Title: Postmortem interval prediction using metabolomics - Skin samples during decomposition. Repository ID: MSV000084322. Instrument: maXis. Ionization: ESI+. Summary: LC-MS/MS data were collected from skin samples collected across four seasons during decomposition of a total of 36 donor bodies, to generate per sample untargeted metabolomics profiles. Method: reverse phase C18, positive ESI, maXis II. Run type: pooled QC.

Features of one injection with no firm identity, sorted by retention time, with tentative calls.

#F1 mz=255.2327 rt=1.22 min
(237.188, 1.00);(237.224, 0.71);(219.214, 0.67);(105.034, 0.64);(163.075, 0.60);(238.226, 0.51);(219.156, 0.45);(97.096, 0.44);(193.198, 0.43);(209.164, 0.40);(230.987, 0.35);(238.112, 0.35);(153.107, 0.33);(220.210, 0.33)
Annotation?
Losses from the precursor: H2O to 237.224, 2 H2O to 219.214.

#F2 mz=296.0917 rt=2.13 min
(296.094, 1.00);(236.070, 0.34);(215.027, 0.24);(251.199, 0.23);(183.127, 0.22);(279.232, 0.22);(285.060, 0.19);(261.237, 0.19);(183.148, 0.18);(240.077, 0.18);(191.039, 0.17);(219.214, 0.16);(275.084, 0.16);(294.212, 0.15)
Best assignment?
Losses from the precursor: C2H4O2 to 236.070.

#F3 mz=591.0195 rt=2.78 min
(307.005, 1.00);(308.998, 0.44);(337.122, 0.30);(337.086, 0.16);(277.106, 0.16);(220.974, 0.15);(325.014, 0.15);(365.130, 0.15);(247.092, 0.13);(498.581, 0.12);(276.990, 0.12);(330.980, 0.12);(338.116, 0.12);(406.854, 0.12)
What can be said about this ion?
Tentative composition C20H18Cl2N8NaO4S2+. A better scan would help confirm this.

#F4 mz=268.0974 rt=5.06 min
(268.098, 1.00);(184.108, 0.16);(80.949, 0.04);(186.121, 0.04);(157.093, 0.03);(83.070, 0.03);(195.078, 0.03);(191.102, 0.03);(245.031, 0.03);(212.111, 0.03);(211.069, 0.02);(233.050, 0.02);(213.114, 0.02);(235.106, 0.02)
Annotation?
Tentative composition C16H14NO3+. A better scan would help confirm this.

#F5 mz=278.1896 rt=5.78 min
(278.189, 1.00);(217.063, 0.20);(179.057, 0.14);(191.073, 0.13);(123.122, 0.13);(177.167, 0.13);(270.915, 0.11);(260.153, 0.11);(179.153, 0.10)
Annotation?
The ion is C20H24N+. A better scan would help confirm this.

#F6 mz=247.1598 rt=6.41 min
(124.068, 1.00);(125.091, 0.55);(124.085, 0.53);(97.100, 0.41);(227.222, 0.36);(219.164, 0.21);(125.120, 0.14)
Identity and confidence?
Possibly a dimer of the ion at 124.085. Losses from the precursor: CO to 219.164.

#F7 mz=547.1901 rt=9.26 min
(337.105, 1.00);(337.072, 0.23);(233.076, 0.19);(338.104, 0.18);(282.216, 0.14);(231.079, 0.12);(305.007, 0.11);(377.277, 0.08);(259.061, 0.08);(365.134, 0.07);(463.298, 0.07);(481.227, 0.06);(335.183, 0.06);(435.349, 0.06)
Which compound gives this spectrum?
Ranked ion formulas (unconfirmed): C26H31N2O11+ 0.11.
